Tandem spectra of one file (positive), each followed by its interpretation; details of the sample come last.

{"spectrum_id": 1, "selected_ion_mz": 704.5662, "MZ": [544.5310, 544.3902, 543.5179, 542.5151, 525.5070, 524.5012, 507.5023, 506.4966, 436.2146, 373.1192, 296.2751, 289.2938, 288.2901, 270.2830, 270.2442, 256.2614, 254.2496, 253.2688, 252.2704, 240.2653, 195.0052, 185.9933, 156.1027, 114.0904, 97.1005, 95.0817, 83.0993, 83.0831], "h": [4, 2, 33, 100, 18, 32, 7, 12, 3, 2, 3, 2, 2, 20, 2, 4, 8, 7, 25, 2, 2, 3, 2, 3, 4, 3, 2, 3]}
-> Ion C39H78NO9+, likely [M+H]+ of C39H77NO9; structure open. Class: Sphingolipids. Eluted at 459 s.
Fragment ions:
  256.2614 C16H34NO+
  524.5012 C33H66NO3+
  542.5151 C33H68NO4+
  544.5310 C33H70NO4+

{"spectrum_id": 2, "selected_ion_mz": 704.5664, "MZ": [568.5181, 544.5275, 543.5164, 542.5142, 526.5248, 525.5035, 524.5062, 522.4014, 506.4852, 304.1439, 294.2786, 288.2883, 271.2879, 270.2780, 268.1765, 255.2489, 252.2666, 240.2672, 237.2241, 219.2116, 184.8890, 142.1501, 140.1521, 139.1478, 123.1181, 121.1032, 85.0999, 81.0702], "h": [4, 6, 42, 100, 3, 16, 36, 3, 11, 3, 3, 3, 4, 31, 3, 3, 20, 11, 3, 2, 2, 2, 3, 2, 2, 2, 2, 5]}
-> Ion C39H78NO9+, likely [M+H]+ of C39H77NO9; structure open. Class: Sphingolipids. Eluted at 465 s.
Fragment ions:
  81.0702 C6H9+
  240.2672 C16H34N+
  252.2666 C17H34N+
  270.2780 C17H36NO+
  506.4852 C37H62+•
  524.5062 C33H66NO3+
  525.5035 C37H65O+
  542.5142 C33H68NO4+
  544.5275 C33H70NO4+

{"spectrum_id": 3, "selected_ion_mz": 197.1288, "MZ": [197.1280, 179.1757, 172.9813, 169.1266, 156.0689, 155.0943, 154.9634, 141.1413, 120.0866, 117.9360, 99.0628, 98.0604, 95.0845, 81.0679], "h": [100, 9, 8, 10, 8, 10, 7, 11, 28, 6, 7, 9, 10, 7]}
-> The ion is C10H17N2O2+. A better scan would help confirm this. Eluted at 448 s.

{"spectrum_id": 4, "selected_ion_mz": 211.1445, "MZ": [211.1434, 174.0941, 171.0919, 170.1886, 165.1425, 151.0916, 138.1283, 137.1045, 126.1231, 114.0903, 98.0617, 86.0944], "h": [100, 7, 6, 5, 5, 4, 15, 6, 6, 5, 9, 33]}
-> The ion is C11H19N2O2+. Eluted at 464 s.

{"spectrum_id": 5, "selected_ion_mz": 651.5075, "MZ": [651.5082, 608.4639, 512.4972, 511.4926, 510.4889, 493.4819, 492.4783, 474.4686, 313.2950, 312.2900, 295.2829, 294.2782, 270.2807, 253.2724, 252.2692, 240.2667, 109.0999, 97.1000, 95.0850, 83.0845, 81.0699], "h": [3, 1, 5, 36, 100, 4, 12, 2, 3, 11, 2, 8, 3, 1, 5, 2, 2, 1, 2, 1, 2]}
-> Tentatively the lipid PE-Cer 32:0;O3 (C34H71N2O7P, [M+H]+). Eluted at 430 s.
Fragment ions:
  252.2692 C17H34N+
  294.2782 C19H36NO+
  312.2900 C19H38NO2+
  492.4783 C32H62NO2+
  510.4889 C32H64NO3+
  651.5082 precursor

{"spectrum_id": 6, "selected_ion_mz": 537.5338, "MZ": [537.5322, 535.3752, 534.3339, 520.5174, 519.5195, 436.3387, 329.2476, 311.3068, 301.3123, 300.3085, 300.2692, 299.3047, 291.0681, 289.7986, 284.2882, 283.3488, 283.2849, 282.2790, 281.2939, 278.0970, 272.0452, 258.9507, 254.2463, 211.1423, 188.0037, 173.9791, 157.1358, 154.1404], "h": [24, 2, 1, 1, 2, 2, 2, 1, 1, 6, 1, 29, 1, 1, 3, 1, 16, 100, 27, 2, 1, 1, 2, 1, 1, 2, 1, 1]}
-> [M+H]+ of C34H68N2O2; a weak lead is N-[2-(hexadecanoylamino)ethyl]hexadecanamide, CCCCCCCCCCCCCCCC(=O)NCCNC(=O)CCCCCCCCCCCCCCC or something close to it. Class: Fatty Acyls. Eluted at 449 s.
Fragment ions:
  281.2939 C18H37N2+
  282.2790 C18H36NO+
  299.3047 C18H39N2O+
  537.5322 precursor
Ranked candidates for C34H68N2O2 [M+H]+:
  0.67 N-[2-(hexadecanoylamino)ethyl]hexadecanamide, CCCCCCCCCCCCCCCC(=O)NCCNC(=O)CCCCCCCCCCCCCCC
  0.33 none of these

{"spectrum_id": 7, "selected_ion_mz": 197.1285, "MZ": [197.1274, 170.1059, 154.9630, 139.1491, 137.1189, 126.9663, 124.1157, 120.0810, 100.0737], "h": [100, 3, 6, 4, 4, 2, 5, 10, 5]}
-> Best ion formula, uncertain: C10H17N2O2+. Eluted at 447 s.

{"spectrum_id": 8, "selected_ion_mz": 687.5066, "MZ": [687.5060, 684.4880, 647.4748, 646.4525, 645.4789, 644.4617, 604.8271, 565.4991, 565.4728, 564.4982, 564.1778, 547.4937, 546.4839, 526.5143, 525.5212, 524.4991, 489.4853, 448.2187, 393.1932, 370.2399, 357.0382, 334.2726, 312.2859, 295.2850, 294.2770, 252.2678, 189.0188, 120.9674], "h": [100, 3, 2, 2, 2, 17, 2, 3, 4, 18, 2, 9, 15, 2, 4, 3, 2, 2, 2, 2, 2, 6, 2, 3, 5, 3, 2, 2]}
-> Probably PE-Cer 33:0;O3, C35H73N2O7P, as [M+Na]+. Another ion of the same compound would help confirm this. Eluted at 459 s.
Fragment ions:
  120.9674 C2H2O4P+
  252.2678 C17H34N+
  524.4991 C33H66NO3+
  525.5212 C34H69O3+
  526.5143 C33H68NO3+
  546.4839 C33H65NNaO3+
  644.4617 C33H68NNaO7P+ (C2H5N lost)
  645.4789 C34H71NaO7P+ (CH2N2 lost)
  687.5060 precursor

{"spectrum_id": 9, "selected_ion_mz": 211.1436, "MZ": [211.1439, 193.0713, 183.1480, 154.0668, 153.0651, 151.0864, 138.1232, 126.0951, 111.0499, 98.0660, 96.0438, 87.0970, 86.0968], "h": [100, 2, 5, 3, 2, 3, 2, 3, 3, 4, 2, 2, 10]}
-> Ion C11H19N2O2+, likely [M+H]+ of C11H18N2O2; structure open. Class: Carboxylic acids and derivatives. Eluted at 465 s.
Fragment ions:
  86.0968 C5H12N+
  96.0438 C5H6NO+
  151.0864 C8H11N2O+ (C3H8O lost)
  153.0651 C7H9N2O2+ (C4H10 lost)
  183.1480 C10H19N2O+ (CO lost)
  211.1439 precursor
Ranked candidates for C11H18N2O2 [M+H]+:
  0.21 Cyclo(proline-leucine), CC(C)CC1NC(=O)C2CCCN2C1=O
  0.79 none of these

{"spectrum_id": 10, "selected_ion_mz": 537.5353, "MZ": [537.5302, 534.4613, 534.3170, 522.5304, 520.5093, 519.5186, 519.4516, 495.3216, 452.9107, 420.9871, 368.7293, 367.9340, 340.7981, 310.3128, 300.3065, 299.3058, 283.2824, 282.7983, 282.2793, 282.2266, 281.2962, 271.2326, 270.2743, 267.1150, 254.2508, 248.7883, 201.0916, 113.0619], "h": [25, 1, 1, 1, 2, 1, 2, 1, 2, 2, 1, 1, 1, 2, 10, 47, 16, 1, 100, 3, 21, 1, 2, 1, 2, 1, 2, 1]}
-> [M+H]+ of C34H68N2O2; a weak lead is N-[2-(hexadecanoylamino)ethyl]hexadecanamide, CCCCCCCCCCCCCCCC(=O)NCCNC(=O)CCCCCCCCCCCCCCC or something close to it. Class: Fatty Acyls. Eluted at 447 s.
Fragment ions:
  281.2962 C18H37N2+
  282.2793 C18H36NO+
  299.3058 C18H39N2O+
  537.5302 precursor
Ranked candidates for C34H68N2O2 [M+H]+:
  0.67 N-[2-(hexadecanoylamino)ethyl]hexadecanamide, CCCCCCCCCCCCCCCC(=O)NCCNC(=O)CCCCCCCCCCCCCCC
  0.33 none of these

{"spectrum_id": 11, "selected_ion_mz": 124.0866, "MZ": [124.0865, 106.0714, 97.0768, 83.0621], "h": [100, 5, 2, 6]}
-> The ion is C6H10N3+. Eluted at 453 s.

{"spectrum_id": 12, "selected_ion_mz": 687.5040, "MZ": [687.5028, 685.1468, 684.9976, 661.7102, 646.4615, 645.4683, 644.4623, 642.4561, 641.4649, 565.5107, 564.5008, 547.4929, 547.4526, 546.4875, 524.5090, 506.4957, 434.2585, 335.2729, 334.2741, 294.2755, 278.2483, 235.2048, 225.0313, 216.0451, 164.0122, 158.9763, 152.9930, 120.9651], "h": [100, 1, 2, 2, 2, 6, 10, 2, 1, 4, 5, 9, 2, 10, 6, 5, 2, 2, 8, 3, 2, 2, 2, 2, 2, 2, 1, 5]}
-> Probably PE-Cer 33:0;O3, C35H73N2O7P, as [M+Na]+. Another ion of the same compound would help confirm this. Eluted at 459 s.
Fragment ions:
  235.2048 C16H27O+
  278.2483 C18H32NO+
  294.2755 C17H37NNaO+
  334.2741 C21H36NO2+
  335.2729 C25H35+
  641.4649 C33H67N2NaO6P+ (C2H6O lost)
  644.4623 C33H68NNaO7P+ (C2H5N lost)
  687.5028 precursor

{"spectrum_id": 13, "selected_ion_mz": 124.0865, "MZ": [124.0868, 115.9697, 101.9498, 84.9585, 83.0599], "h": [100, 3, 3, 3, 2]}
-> The ion is C6H10N3+. A better scan would help confirm this. Eluted at 452 s.

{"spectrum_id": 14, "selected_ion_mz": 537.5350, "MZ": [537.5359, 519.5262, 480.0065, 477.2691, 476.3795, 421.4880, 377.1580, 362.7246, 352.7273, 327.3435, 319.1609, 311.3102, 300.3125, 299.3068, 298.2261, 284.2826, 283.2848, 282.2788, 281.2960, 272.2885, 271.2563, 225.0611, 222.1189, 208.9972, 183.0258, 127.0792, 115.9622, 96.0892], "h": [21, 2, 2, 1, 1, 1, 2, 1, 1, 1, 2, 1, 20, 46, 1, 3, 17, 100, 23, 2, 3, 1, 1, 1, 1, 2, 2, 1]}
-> [M+H]+ of C34H68N2O2; a weak lead is N-[2-(hexadecanoylamino)ethyl]hexadecanamide, CCCCCCCCCCCCCCCC(=O)NCCNC(=O)CCCCCCCCCCCCCCC or something close to it. Class: Fatty Acyls. Eluted at 448 s.
Fragment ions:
  281.2960 C18H37N2+
  282.2788 C18H36NO+
  299.3068 C18H39N2O+
  537.5359 precursor
Ranked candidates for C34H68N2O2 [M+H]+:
  0.67 N-[2-(hexadecanoylamino)ethyl]hexadecanamide, CCCCCCCCCCCCCCCC(=O)NCCNC(=O)CCCCCCCCCCCCCCC
  0.33 none of these

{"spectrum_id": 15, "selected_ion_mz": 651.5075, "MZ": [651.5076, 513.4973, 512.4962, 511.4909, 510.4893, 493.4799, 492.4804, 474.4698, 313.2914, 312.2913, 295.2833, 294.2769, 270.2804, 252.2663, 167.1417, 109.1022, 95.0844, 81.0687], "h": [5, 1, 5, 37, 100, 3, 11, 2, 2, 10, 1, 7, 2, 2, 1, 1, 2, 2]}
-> Tentatively the lipid PE-Cer 32:0;O3 (C34H71N2O7P, [M+H]+). Eluted at 422 s.
Fragment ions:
  294.2769 C19H36NO+
  312.2913 C19H38NO2+
  510.4893 C32H64NO3+
  651.5076 precursor

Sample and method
Organism listed for the study: Homo sapiens
Instrument: maXis
Strain: Bacteroides fragilis 3 1 12
Setting: anaerobic
Material: culture supernatant
Extract: SPE, 100% methanol elution
Method: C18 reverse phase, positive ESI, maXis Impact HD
Medium: tryptic soy broth
Data set: HMP cultures full set
